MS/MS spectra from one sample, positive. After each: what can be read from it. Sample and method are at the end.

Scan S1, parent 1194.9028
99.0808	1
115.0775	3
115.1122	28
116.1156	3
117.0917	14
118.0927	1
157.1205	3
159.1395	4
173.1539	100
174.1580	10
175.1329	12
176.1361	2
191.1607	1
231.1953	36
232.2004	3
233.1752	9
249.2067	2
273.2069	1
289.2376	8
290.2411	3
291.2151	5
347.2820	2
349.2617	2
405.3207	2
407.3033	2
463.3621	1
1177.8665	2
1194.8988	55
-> By mass alone: 117.0917 C6H13O2+, 115.1122 C7H15O+. RT = 8.5 min

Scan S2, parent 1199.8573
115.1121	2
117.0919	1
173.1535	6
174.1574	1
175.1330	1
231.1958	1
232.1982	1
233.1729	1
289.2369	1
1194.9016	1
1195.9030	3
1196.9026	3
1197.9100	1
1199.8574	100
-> By mass alone: 117.0919 C6H13O2+, 115.1121 C7H15O+. RT = 8.5 min

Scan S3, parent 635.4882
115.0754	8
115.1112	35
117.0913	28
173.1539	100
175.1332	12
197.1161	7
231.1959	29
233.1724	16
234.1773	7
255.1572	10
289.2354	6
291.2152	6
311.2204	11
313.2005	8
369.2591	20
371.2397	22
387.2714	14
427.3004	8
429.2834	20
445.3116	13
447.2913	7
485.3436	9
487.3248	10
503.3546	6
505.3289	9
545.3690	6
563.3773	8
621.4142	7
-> Ion formula probably C38H67O7+. A better scan would help confirm this. Confidence 0.79. RT = 8.6 min.
Peaks:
  313.2005 C17H29O5+
  311.2204 C18H31O4+
  291.2152 C15H31O5+
  231.1959 C13H27O3+
  197.1161 C11H17O3+
  117.0913 C6H13O2+
  115.1112 C7H15O+
  115.0754 C6H11O2+

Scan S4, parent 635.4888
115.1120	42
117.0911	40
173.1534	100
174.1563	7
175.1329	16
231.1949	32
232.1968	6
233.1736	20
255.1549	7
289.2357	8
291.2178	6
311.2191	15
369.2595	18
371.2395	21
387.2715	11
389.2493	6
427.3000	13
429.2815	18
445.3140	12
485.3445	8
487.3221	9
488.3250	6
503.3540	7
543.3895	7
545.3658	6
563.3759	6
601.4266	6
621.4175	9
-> Ion formula probably C38H67O7+. A better scan would help confirm this. Confidence 0.83. RT = 8.6 min.
Peaks:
  485.3445 C27H49O7+
  445.3140 C24H45O7+
  291.2178 C15H31O5+
  289.2357 C16H33O4+
  233.1736 C12H25O4+
  231.1949 C13H27O3+
  117.0911 C6H13O2+
  115.1120 C7H15O+

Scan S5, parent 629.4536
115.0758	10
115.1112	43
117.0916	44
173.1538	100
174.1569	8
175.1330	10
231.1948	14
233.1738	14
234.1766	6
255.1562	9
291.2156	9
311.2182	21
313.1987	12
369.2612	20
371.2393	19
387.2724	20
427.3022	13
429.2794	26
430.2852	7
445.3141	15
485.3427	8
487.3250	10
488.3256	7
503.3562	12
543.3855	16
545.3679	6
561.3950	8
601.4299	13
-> By mass alone: 117.0916 C6H13O2+, 115.0758 C6H11O2+. RT = 8.6 min

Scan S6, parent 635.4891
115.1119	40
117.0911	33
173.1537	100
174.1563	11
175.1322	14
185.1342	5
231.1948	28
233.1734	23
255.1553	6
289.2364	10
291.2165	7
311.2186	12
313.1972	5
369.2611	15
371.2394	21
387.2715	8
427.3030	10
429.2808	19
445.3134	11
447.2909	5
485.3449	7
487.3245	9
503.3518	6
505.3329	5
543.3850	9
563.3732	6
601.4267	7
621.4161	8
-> Ion formula probably C38H67O7+. A better scan would help confirm this. Confidence 0.84. RT = 8.7 min.
Peaks:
  485.3449 C27H49O7+
  445.3134 C24H45O7+
  427.3030 C24H43O6+
  313.1972 C24H25+
  291.2165 C15H31O5+
  289.2364 C16H33O4+
  233.1734 C12H25O4+
  231.1948 C13H27O3+
  117.0911 C6H13O2+
  115.1119 C7H15O+

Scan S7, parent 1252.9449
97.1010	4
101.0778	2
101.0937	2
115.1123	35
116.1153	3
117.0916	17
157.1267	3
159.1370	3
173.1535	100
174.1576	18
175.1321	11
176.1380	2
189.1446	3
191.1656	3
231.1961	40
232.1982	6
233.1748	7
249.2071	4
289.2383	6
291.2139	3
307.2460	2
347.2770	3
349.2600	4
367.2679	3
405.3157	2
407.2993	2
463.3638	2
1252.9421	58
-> By mass alone: 117.0916 C6H13O2+, 115.1123 C7H15O+. RT = 8.7 min

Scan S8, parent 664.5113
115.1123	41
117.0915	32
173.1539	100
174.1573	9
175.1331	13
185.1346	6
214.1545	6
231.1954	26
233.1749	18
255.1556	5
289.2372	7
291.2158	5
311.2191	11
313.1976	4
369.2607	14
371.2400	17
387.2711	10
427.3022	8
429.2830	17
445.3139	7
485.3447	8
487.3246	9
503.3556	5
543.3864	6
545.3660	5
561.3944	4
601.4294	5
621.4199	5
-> By mass alone: 117.0915 C6H13O2+, 115.1123 C7H15O+. RT = 8.8 min

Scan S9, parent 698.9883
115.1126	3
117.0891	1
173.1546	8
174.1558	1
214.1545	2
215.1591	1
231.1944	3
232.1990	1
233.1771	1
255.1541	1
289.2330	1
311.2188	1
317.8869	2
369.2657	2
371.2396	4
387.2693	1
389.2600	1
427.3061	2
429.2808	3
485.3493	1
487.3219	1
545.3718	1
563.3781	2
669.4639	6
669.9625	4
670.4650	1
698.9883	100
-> By mass alone: 115.1126 C7H15O+. RT = 8.9 min

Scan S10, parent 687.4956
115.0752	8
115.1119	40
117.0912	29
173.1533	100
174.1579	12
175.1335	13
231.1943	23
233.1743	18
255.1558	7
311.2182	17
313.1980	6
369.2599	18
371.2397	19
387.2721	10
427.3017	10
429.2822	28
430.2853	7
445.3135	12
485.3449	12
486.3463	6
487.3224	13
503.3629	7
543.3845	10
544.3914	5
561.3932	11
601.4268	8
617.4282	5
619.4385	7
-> Ranked ion formulas (unconfirmed): C37H71N2O7S+ (score 0.09, explains 96%). RT = 8.9 min

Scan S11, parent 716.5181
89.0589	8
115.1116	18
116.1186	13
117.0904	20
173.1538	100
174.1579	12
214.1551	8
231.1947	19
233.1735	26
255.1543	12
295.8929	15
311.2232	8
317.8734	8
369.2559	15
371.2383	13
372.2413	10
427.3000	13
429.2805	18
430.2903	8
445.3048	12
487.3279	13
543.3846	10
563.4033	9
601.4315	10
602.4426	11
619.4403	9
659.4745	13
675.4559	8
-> By mass alone: 116.1186 C5H14N3+, 89.0589 C4H9O2+. RT = 9.1 min

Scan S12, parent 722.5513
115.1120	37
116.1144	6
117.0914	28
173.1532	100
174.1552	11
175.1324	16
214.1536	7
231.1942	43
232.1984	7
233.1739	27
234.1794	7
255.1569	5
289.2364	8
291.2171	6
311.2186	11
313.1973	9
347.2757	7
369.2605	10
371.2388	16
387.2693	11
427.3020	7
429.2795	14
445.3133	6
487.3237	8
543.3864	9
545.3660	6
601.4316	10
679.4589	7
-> By mass alone: 117.0914 C6H13O2+. Ranked ion formulas (unconfirmed): C37H76N3O10+ (score 0.11, explains 85%). RT = 9.1 min

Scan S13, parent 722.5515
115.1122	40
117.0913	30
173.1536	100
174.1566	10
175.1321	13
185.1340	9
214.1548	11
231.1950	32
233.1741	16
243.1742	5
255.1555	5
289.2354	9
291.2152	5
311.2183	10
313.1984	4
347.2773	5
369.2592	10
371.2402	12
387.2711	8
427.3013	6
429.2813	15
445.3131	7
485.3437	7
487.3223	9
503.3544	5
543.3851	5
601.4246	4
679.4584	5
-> By mass alone: 115.1122 C7H15O+. Ranked ion formulas (unconfirmed): C37H76N3O10+ (score 0.09, explains 89%). RT = 9.1 min

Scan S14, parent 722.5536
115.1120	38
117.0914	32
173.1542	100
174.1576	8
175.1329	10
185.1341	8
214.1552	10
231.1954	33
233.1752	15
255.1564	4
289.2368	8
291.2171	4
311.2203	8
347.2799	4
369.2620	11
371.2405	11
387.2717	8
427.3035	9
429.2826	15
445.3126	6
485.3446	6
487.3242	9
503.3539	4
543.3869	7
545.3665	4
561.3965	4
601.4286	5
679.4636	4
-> By mass alone: 117.0914 C6H13O2+. Ranked ion formulas (unconfirmed): C42H76NO8+ (score 0.42, explains 89%). RT = 9.2 min

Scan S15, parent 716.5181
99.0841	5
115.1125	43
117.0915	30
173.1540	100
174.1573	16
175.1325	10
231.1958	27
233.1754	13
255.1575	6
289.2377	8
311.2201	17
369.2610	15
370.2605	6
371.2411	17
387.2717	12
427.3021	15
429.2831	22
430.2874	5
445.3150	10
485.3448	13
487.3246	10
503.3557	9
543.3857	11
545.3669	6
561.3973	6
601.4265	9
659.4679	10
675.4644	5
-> By mass alone: 117.0915 C6H13O2+, 115.1125 C7H15O+. RT = 9.2 min

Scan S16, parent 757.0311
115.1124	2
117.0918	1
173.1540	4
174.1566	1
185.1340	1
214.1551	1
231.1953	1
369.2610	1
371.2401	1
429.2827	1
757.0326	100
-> By mass alone: 117.0918 C6H13O2+, 115.1124 C7H15O+. RT = 9.3 min

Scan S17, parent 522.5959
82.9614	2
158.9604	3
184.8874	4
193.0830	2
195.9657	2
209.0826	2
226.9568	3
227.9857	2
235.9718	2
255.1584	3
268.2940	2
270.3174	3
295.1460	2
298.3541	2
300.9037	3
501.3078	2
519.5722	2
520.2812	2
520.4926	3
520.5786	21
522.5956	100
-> Ion formula probably C36H76N+. RT = 9.4 min

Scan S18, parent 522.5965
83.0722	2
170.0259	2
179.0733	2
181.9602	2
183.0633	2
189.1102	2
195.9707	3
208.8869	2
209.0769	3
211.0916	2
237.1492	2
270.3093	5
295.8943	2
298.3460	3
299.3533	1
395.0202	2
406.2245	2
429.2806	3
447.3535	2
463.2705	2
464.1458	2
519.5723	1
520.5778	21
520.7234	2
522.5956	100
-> Ion formula probably C36H76N+. RT = 9.4 min

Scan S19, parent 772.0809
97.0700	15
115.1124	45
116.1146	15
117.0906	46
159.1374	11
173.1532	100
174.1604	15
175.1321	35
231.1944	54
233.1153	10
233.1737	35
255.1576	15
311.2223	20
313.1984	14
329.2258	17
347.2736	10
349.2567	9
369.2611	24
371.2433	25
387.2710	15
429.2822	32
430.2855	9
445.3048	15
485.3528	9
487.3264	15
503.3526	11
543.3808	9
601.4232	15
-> By mass alone: 174.1604 C8H20N3O+, 115.1124 C7H15O+. RT = 9.4 min

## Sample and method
Species: Homo sapiens
Mass spectrometer: maXis
Method: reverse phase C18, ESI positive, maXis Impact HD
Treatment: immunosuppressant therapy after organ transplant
Side: Right
Time: lab visit
Clinical group: transplant recipients, chronic illness
Material: axilla skin swab
Extract: methanol 100%
Data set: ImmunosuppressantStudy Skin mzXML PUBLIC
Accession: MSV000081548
